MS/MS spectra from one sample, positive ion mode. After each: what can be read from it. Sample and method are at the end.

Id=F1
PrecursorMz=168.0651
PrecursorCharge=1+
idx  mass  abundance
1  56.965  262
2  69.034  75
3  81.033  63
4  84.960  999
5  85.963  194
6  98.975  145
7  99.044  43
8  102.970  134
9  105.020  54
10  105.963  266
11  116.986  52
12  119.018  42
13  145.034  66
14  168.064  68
Tentative composition C8H10NO3+. Another ion of the same compound would help confirm this. Much of the strong signal is not assigned to this ion. RT = 0.2 min

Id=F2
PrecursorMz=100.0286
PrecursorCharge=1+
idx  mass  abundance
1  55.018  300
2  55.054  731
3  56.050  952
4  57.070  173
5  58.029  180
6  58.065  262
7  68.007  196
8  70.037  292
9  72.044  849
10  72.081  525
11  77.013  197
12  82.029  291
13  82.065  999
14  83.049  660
By mass alone: 58.029 C2H4NO+, 55.018 C3H3O+. RT = 0.3 min

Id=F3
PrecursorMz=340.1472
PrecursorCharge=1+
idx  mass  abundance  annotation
1  60.045  40  C2H6NO+
2  72.081  37  C4H10N+
3  84.044  30  C4H6NO+
4  86.096  51  C5H12N+
5  107.994  30
6  110.071  259  C5H8N3+
7  131.081  33  C5H11N2O2+
8  136.076  62  C8H10NO+
9  152.031  64  C5H7NNaO3+
10  170.042  136  C5H9NNaO4+
11  182.081  44  C9H12NO3+
12  209.103  52
13  211.105  117  C8H16N2NaO3+
14  340.147  999  precursor
Tentative composition C13H23N3NaO6+. RT = 0.5 min

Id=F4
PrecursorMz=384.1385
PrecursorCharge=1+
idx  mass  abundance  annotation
1  60.045  494  C2H6NO+
2  72.081  215  C4H10N+
3  84.081  208  C5H10N+
4  86.096  261  C5H12N+
5  87.055  195  C3H7N2O+
6  110.071  234  C5H8N3+
7  115.050  452  C4H7N2O2+
8  119.049  205  C8H7O+
9  136.075  999  C8H10NO+
10  157.061  491  C6H9N2O3+
11  165.054  421  C9H9O3+
12  175.071  379  C6H11N2O4+
13  182.081  803  C9H12NO3+
14  203.066  624  C7H11N2O5+
Tentatively Asp-Ser-Tyr, NC(CC(=O)O)C(=O)NC(CO)C(=O)NC(Cc1ccc(O)cc1)C(=O)O or a related isomer (C16H21N3O8, [M+H]+). RT = 0.6 min.
Ranked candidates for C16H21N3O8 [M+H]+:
  0.53 Asp-Ser-Tyr, NC(CC(=O)O)C(=O)NC(CO)C(=O)NC(Cc1ccc(O)cc1)C(=O)O
  0.47 other

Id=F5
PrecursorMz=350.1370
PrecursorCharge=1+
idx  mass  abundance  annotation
1  56.050  312  C3H6N+
2  70.065  182  C4H8N+
3  72.081  116  C4H10N+
4  84.044  447  C4H6NO+
5  86.096  140  C5H12N+
6  102.055  278  C4H8NO2+
7  104.053  453  C4H10NS+
8  130.050  212  C5H8NO3+
9  133.032  255  C5H9O2S+
10  150.058  999  C5H12NO2S+
11  155.081  297  C7H11N2O2+
12  173.092  220  C7H13N2O3+
13  183.076  108  C8H11N2O3+
14  201.087  143  C8H13N2O4+
Tentatively Glu-Ala-Met, CSCCC(NC(=O)C(C)NC(=O)C(N)CCC(=O)O)C(=O)O or a related isomer (C13H23N3O6S, [M+H]+). Likely class: Polypeptides. RT = 0.7 min.
Ranked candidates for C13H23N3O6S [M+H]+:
  0.62 Glu-Ala-Met, CSCCC(NC(=O)C(C)NC(=O)C(N)CCC(=O)O)C(=O)O
  0.38 other

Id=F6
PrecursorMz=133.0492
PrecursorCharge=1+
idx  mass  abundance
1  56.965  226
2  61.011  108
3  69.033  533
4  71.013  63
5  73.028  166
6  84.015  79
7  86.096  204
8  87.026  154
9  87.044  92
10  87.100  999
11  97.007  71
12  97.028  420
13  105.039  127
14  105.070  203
Precursor loses 2 H2O to 97.028, C2H4O2 to 73.028, CH2O2 + H2O to 69.033. By mass alone: 87.044 C4H7O2+, 73.028 C3H5O2+, 71.013 C3H3O2+, 69.033 C4H5O+. RT = 1.0 min

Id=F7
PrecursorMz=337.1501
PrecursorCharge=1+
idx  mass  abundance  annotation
1  70.065  98  C4H8N+
2  72.081  58  C4H10N+
3  76.039  49  C2H6NO2+
4  84.044  81  C4H6NO+
5  84.081  78  C5H10N+
6  86.096  148  C5H12N+
7  110.071  56  C5H8N3+
8  120.081  999  C8H10N+
9  133.060  95  C4H9N2O3+
10  177.102  525  C10H13N2O+
11  205.097  149  C11H13N2O2+
12  319.138  56  C15H19N4O4+
Tentatively NCC(=O)NC(Cc1ccccc1)C(=O)NCC(=O)NCC(=O)O or a related isomer (C15H20N4O5, [M+H]+). RT = 1.4 min.
Ranked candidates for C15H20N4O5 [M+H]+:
  0.51 NCC(=O)NC(Cc1ccccc1)C(=O)NCC(=O)NCC(=O)O
  0.49 other

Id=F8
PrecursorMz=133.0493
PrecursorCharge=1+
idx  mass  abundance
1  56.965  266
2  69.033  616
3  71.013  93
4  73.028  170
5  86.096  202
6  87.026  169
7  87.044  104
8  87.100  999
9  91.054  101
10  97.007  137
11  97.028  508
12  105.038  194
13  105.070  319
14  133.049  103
Precursor loses 2 H2O to 97.028, CH2O2 to 87.044, C2H4O2 to 73.028, CH2O2 + H2O to 69.033. By mass alone: 87.044 C4H7O2+, 73.028 C3H5O2+, 71.013 C3H3O2+, 69.033 C4H5O+. RT = 1.5 min

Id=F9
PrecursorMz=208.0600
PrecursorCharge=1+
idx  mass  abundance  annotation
1  55.935  128
2  72.081  52
3  84.081  44
4  86.096  42
5  120.081  78  C8H10N+
6  134.060  52  C8H8NO+
7  135.945  62
8  161.961  203
9  162.055  999  C9H8NO2+
10  162.091  81
11  184.969  92
12  190.049  59  C10H8NO3+
13  190.085  62
14  208.059  91  precursor
C10H10NO4+; most likely C10H9NO4 as [M+H]+. No structure assigned. RT = 1.7 min.
Ranked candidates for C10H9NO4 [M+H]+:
  0.15 2-(6-hydroxy-2-oxo-1,3-dihydroindol-3-yl)acetic acid, O=C(O)CC1C(=O)Nc2cc(O)ccc21
  0.07 2-(5-hydroxy-2-oxo-1,3-dihydroindol-3-yl)acetic acid, O=C(O)CC1C(=O)Nc2ccc(O)cc21 (in silico)
  0.04 2-(7-hydroxy-2-oxo-1,3-dihydroindol-3-yl)acetic acid, O=C(O)CC1C(=O)Nc2c(O)cccc21
  0.74 other

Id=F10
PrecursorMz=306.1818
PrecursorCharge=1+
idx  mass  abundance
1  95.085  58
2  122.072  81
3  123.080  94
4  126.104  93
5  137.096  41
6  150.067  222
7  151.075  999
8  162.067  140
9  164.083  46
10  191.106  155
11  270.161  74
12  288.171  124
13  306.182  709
Precursor loses H2O to 288.171. By mass alone: 123.080 C8H11O+, 95.085 C7H11+. Formula candidates: C15H29ClNO3+ 0.19. RT = 2.8 min

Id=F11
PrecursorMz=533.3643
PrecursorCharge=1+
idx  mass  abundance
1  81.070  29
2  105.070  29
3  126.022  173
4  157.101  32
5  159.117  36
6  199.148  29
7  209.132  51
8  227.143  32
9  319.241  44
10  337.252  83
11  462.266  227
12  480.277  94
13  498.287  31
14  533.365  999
Composition C26H54NaO9+; not identified further. Another ion of the same compound would help confirm this. RT = 3.0 min

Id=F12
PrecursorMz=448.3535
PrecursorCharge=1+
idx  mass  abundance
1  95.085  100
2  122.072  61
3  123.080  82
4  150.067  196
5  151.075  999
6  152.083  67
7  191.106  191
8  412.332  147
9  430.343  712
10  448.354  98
Precursor loses H2O to 430.343, 2 H2O to 412.332. Formula candidates: C26H46N3O3+ 0.61. If right, neutral C26H45N3O3, [M+H]+. Assuming C26H46N3O3+: main product ions: 430.343 C26H44N3O2+, 412.332 C26H42N3O+, 191.106 C12H15O2+, 151.075 C9H11O2+, 123.080 C8H11O+, 95.085 C7H11+. RT = 3.2 min

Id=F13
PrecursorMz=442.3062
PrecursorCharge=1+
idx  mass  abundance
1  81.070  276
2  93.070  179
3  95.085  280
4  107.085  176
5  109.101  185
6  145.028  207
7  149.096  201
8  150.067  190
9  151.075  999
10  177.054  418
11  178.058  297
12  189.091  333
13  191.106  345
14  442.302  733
By mass alone: 149.096 C10H13O+, 109.101 C8H13+, 107.085 C8H11+, 95.085 C7H11+, 93.070 C7H9+, 81.070 C6H9+. Formula candidates: C26H40N3O3+ 0.20. RT = 3.2 min

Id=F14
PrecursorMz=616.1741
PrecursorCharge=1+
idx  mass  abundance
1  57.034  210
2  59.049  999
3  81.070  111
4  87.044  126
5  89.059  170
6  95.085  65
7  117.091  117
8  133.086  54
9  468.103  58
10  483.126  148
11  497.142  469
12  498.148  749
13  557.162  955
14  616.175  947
By mass alone: 133.086 C6H13O3+, 117.091 C6H13O2+, 95.085 C7H11+, 89.059 C4H9O2+, 87.044 C4H7O2+, 81.070 C6H9+, 59.049 C3H7O+, 57.034 C3H5O+. Possible markers: 89.059 (polyethylene glycol unit). Formula candidates: C40H26NO6+ 0.14. RT = 3.5 min

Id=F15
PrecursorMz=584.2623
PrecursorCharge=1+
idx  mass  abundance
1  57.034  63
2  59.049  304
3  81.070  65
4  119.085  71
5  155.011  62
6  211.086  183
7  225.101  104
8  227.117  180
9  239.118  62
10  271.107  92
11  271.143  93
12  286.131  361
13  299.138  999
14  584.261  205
By mass alone: 119.085 C9H11+, 81.070 C6H9+, 59.049 C3H7O+, 57.034 C3H5O+. RT = 3.6 min

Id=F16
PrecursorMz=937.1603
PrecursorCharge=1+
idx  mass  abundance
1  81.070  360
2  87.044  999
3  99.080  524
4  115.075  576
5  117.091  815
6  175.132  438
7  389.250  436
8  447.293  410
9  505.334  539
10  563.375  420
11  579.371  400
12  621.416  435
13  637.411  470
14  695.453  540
By mass alone: 117.091 C6H13O2+, 115.075 C6H11O2+, 99.080 C6H11O+, 87.044 C4H7O2+, 81.070 C6H9+. RT = 3.7 min

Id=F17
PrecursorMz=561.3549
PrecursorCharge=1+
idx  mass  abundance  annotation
1  55.054  117  C4H7+
2  59.049  255  C3H7O+
3  67.054  245  C5H7+
4  81.070  304  C6H9+
5  95.085  193  C7H11+
6  126.022  586  C2H8NO3S+
7  199.148  124  C15H19+
8  209.132  155
9  213.163  124  C16H21+
10  319.242  143  C16H35N2O2S+
11  337.251  325  C16H37N2O3S+
12  462.266  999  C26H40NO4S+
13  480.277  475  C26H42NO5S+
14  561.356  184  precursor
Tentative composition C28H53N2O7S+. RT = 3.8 min

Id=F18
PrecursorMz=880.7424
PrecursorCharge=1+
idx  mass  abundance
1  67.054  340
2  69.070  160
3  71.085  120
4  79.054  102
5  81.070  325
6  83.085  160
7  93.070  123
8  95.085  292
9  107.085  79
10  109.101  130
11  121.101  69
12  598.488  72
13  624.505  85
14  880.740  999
Tentative composition C55H100NaO6+. RT = 4.7 min

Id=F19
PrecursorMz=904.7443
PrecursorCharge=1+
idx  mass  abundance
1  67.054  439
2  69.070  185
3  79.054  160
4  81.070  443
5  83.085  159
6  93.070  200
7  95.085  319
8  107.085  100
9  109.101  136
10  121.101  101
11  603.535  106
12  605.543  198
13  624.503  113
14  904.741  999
Tentative composition C57H100NaO6+. RT = 4.9 min

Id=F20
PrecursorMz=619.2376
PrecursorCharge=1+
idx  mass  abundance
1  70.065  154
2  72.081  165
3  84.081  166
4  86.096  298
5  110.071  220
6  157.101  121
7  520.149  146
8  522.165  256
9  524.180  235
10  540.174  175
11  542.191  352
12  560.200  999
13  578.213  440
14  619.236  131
By mass alone: 157.101 C12H13+, 110.071 C5H8N3+, 86.096 C5H12N+, 84.081 C5H10N+, 72.081 C4H10N+, 70.065 C4H8N+. Possible markers: 110.071 (histidine immonium), 86.096 (leucine or isoleucine immonium), 84.081 (lysine or pipecolate immonium). RT = 5.7 min

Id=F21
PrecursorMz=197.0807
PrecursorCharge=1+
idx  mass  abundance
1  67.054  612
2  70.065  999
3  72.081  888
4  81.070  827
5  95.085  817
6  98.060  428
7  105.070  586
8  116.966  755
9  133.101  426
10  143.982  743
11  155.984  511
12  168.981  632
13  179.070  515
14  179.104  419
Precursor loses H2O to 179.070. By mass alone: 105.070 C8H9+, 95.085 C7H11+, 81.070 C6H9+, 67.054 C5H7+. RT = 7.5 min

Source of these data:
Organism or sample type: Mus musculus
Mass spectrometer: Q Exactive
Method: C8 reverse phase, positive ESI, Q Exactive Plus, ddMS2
Material: stomach tissue
Project: Mice GIMap Stomach Positive
Repository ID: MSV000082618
